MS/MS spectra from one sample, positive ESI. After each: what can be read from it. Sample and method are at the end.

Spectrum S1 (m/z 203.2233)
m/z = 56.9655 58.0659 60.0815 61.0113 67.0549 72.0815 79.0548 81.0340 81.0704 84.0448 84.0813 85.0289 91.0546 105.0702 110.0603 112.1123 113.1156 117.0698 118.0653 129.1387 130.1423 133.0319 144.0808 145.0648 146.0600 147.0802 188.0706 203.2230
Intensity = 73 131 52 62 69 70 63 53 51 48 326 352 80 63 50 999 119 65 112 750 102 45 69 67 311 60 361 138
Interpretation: Ion formula C10H27N4+; adduct and structure open. Much of the strong signal is not assigned to this ion. RT 124 s.

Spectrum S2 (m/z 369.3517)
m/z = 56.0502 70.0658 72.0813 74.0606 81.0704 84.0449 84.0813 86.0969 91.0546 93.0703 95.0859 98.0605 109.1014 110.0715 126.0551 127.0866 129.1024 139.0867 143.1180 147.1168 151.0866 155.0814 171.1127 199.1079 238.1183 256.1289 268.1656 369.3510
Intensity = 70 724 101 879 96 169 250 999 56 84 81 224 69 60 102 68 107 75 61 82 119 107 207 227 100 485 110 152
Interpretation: Fragments with one fitting formula: 147.1168 C11H15+, 110.0715 C5H8N3+, 109.1014 C8H13+, 98.0605 C5H8NO+, 95.0859 C7H11+, 93.0703 C7H9+, 91.0546 C7H7+, 86.0969 C5H12N+, 84.0813 C5H10N+, 84.0449 C4H6NO+, 81.0704 C6H9+, 74.0606 C3H8NO+, 72.0813 C4H10N+, 70.0658 C4H8N+, 56.0502 C3H6N+. RT 124 s.

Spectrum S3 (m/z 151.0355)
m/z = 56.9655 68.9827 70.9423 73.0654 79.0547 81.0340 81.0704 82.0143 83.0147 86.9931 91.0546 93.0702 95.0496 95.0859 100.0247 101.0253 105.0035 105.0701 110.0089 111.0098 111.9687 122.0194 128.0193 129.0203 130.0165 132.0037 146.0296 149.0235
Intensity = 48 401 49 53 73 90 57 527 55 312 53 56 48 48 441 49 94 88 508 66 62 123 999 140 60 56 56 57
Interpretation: Probably not a sample metabolite as such: magnesium adduct ion, MgC5H7N2O2+. A better scan would help confirm this. (p = 0.77). RT 125 s.

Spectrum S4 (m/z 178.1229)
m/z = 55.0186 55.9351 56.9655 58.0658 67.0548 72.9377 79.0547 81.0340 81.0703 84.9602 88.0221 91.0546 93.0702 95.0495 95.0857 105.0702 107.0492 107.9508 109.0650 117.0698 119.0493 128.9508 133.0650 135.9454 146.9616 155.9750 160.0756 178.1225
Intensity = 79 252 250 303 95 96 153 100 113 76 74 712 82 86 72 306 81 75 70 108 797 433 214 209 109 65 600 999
assignment = [C3H3O+] - - [C3H8N+] [C5H7+] - [C6H7+ (loss of C5H9NO)] [C5H5O+ (loss of C6H11N)] [C6H9+ (loss of C5H7NO)] - - [C7H7+ (loss of C4H9NO)] [C7H9+ (loss of C4H7NO)] [C6H7O+ (loss of C5H9N)] [C7H11+ (loss of C4H5NO)] [C8H9+ (loss of C3H7NO)] [C7H7O+ (loss of C4H9N)] - [C7H9O+ (loss of C4H7N)] [C9H9+ (loss of C2H7NO)] [C8H7O+ (loss of C3H9N)] - [C9H9O+ (loss of C2H7N)] - - - - [precursor]
Interpretation: Best ion formula, uncertain: C11H16NO+. (p = 0.58). RT 125 s.
Ranked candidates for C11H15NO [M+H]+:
- CC1CCC12NCCc1occc12, p=0.04
- CC1CCC12NCCc1ccoc12, p=0.04
- CC1Cc2ccoc2C12CCNC2, p=0.04
- not listed, p=0.88

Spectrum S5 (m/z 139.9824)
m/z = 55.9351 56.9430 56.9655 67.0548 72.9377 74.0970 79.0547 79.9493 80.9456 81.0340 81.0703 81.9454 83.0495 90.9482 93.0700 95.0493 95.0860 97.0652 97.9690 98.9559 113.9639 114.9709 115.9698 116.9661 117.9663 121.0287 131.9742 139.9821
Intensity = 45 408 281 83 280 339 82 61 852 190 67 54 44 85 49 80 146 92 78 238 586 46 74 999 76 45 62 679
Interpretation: Reads as inorganic or metal-containing ion. (p = 0.80). RT 126 s.

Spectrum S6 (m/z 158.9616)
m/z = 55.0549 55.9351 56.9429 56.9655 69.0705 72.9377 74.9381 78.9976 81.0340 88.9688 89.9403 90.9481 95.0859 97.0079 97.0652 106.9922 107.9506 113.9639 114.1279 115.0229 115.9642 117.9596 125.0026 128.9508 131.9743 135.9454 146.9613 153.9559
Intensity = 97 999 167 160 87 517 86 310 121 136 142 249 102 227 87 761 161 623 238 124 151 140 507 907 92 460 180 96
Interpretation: Reads as inorganic or metal-containing ion. (p = 0.80). RT 126 s.

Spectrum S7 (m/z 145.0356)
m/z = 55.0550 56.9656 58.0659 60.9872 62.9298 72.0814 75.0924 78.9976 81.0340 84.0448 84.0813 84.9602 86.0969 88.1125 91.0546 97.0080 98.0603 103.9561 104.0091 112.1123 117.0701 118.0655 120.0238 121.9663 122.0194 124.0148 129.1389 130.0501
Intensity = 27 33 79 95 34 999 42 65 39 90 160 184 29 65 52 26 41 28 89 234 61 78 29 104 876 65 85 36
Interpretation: Fragments with one fitting formula: 84.0448 C4H6NO+. RT 127 s.

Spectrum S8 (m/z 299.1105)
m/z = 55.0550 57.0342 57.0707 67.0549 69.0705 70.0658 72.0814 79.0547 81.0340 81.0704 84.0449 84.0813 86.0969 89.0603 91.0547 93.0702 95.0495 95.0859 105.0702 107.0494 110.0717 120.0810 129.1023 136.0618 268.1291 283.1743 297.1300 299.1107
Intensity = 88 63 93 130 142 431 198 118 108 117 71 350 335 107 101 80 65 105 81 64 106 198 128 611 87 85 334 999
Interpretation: Fragments with one fitting formula: 120.0810 C8H10N+, 110.0717 C5H8N3+, 107.0494 C7H7O+, 105.0702 C8H9+, 95.0859 C7H11+, 95.0495 C6H7O+, 93.0702 C7H9+, 91.0547 C7H7+, 89.0603 C4H9O2+, 86.0969 C5H12N+, 84.0813 C5H10N+, 84.0449 C4H6NO+, 81.0704 C6H9+, 81.0340 C5H5O+, 79.0547 C6H7+, 72.0814 C4H10N+, 70.0658 C4H8N+, 69.0705 C5H9+, 67.0549 C5H7+, 57.0707 C4H9+, 57.0342 C3H5O+, 55.0550 C4H7+. RT 128 s.

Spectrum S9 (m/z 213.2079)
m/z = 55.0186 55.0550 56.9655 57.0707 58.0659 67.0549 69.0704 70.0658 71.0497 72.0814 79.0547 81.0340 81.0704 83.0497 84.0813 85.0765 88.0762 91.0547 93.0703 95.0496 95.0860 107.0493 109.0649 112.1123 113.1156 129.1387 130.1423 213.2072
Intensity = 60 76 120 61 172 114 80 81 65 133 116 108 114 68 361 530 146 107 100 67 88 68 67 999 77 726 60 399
assignment = - [C4H7+] - [C4H9+] [C3H8N+] [C5H7+] [C5H9+] [C4H8N+] - [C4H10N+] [C6H7+] - [C6H9+] - [C5H10N+] [C4H9N2+] - [C7H7+] [C7H9+] - [C7H11+] - - [C7H14N+] - [C7H17N2+ (loss of C4H8N2)] - [precursor]
Interpretation: Best ion formula, uncertain: C11H25N4+. This spectrum alone may not be enough to confirm it. (p = 0.74). RT 129 s.

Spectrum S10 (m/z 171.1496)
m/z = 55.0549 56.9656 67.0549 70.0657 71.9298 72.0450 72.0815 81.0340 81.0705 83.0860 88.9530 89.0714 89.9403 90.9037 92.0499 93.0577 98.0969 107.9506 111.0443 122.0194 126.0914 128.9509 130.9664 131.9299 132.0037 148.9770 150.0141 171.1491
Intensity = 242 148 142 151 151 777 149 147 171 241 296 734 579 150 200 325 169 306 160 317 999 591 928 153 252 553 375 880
assignment = [C4H7+] - [C5H7+] [C4H8N+] - [C3H6NO+ (loss of C6H13N)] [C4H10N+ (loss of C5H9NO)] [C5H5O+ (loss of C4H14N2)] [C6H9+ (loss of C3H10N2O)] [C6H11+ (loss of C3H8N2O)] - [C3H9N2O+ (loss of C6H10)] - - [C6H6N+ (loss of C3H13NO)] [C6H7N+•] [C6H12N+ (loss of C3H7NO)] - - - [C7H12NO+ (loss of C2H7N)] - - - - - - [precursor]
Interpretation: Best ion formula, uncertain: C9H19N2O+. This spectrum alone may not be enough to confirm it. (p = 0.62). RT 129 s.
Ranked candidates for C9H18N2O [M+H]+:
- 3-Cyclohexyl-1,1-dimethylurea, CN(C)C(=O)NC1CCCCC1, p=0.11
- not listed, p=0.89

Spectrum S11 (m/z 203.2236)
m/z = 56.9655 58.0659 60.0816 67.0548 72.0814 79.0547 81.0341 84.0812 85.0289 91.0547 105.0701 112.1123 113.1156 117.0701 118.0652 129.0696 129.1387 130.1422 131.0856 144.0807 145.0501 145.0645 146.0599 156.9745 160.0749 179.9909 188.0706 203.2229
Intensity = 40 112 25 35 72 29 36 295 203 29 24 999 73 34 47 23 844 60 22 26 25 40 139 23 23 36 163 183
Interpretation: Ion formula C10H27N4+; adduct and structure open. Much of the strong signal is not assigned to this ion. RT 129 s.

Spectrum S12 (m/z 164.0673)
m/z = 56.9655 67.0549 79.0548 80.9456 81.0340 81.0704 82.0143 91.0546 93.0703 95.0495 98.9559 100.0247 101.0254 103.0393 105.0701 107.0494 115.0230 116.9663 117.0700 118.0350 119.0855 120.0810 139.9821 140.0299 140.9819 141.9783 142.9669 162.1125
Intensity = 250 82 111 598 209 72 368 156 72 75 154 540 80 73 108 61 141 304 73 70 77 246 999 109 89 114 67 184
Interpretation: Fragments with one fitting formula: 119.0855 C9H11+, 117.0700 C9H9+, 105.0701 C8H9+, 103.0393 C4H7O3+, 95.0495 C6H7O+, 93.0703 C7H9+, 91.0546 C7H7+, 81.0704 C6H9+, 81.0340 C5H5O+, 79.0548 C6H7+, 67.0549 C5H7+. RT 129 s.

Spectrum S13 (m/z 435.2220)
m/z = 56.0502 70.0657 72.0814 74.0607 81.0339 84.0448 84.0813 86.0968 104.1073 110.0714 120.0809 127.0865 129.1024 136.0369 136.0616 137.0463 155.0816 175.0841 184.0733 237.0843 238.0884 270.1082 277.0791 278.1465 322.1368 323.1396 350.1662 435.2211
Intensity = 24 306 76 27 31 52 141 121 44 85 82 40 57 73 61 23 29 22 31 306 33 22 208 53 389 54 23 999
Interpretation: Fragments with one fitting formula: 120.0809 C8H10N+, 110.0714 C5H8N3+, 104.1073 C5H14NO+, 86.0968 C5H12N+, 84.0813 C5H10N+, 84.0448 C4H6NO+, 81.0339 C5H5O+, 74.0607 C3H8NO+, 72.0814 C4H10N+, 70.0657 C4H8N+, 56.0502 C3H6N+. RT 130 s.

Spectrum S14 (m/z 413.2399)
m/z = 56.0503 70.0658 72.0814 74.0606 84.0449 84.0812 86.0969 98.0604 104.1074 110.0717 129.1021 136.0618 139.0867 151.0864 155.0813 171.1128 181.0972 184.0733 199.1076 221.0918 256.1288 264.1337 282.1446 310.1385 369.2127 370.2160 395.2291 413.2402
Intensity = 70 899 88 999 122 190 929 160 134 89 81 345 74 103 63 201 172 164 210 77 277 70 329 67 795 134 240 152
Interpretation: Fragments with one fitting formula: 110.0717 C5H8N3+, 104.1074 C5H14NO+, 98.0604 C5H8NO+, 86.0969 C5H12N+, 84.0812 C5H10N+, 84.0449 C4H6NO+, 74.0606 C3H8NO+, 72.0814 C4H10N+, 70.0658 C4H8N+, 56.0503 C3H6N+. Tentative formulas, best first: C19H33N4O6+ (score 0.11, explains 91%). RT 130 s.

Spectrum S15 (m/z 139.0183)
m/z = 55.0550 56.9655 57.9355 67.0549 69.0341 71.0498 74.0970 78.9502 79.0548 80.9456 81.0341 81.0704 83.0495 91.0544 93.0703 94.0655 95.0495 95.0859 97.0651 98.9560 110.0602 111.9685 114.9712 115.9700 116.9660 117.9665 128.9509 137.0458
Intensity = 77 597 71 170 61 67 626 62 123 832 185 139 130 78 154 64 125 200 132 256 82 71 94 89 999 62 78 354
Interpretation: Reads as inorganic or metal-containing ion. A better scan would help confirm this. (p = 0.78). RT 130 s.

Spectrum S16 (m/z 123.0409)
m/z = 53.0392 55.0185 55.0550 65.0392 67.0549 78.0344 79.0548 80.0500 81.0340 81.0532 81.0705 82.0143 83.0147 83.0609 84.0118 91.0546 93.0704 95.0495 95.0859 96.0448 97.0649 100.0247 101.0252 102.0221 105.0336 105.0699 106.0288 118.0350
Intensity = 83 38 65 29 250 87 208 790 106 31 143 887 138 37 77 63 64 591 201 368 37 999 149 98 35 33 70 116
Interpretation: Probably not a sample metabolite as such: magnesium adduct ion, MgC4H7N2O+. (p = 0.75). RT 131 s.

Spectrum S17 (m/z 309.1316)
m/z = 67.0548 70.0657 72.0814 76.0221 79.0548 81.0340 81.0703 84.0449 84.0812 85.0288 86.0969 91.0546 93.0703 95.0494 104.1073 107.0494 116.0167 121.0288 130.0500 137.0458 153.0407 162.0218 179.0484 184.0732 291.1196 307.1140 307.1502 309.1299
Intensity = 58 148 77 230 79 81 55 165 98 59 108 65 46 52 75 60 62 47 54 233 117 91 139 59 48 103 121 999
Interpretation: Fragments with one fitting formula: 130.0500 C5H8NO3+, 107.0494 C7H7O+, 104.1073 C5H14NO+, 95.0494 C6H7O+, 93.0703 C7H9+, 91.0546 C7H7+, 86.0969 C5H12N+, 85.0288 C4H5O2+, 84.0812 C5H10N+, 84.0449 C4H6NO+, 81.0703 C6H9+, 81.0340 C5H5O+, 79.0548 C6H7+, 72.0814 C4H10N+, 70.0657 C4H8N+, 67.0548 C5H7+. RT 132 s.

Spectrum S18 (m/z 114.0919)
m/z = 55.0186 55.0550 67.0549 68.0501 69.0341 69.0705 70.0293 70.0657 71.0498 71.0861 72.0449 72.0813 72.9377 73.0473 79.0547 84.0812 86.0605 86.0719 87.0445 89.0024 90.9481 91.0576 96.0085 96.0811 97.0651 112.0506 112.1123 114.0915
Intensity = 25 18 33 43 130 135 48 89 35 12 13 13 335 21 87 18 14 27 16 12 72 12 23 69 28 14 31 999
assignment = [C3H3O+ (loss of C3H9N)] [C4H7+ (loss of C2H5NO)] [C5H7+ (loss of CH5NO)] [C4H6N+ (loss of C2H6O)] [C4H5O+ (loss of C2H7N)] [C5H9+ (loss of CH3NO)] [C3H4NO+ (loss of C3H8)] [C4H8N+ (loss of C2H4O)] [C4H7O+ (loss of C2H5N)] - - - - - [C6H7+ (loss of H2O + NH3)] [C5H10N+ (loss of CH2O)] [C4H8NO+ (loss of C2H4)] - - - - - - [C6H10N+ (loss of H2O)] [C6H9O+ (loss of NH3)] - - [precursor]
Interpretation: C6H12NO+; most likely C6H11NO as [M+H]+. No structure assigned. (p = 0.71). RT 133 s.
Ranked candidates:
- Caprolactam, OC1=NCCCCC1 as [M+H]+, p=0.38
- Aminocaproic acid, NCCCCCC(=O)O as [M+H-H2O]+, p=0.15
- not listed, p=0.47

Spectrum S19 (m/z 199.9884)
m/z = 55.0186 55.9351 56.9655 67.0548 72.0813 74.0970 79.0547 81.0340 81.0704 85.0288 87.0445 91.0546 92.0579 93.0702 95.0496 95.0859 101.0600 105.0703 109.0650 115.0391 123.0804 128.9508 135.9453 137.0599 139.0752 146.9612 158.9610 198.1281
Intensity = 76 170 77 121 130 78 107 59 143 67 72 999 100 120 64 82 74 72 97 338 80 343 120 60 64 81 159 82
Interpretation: Probably not a sample metabolite as such: iron adduct ion, FeC5H8N2O3+. (p = 0.96). RT 135 s.

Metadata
Organism: Mus musculus
Acquired on: Q Exactive
Method: C8 column, positive mode, Q Exactive
Material: heart slices
Title: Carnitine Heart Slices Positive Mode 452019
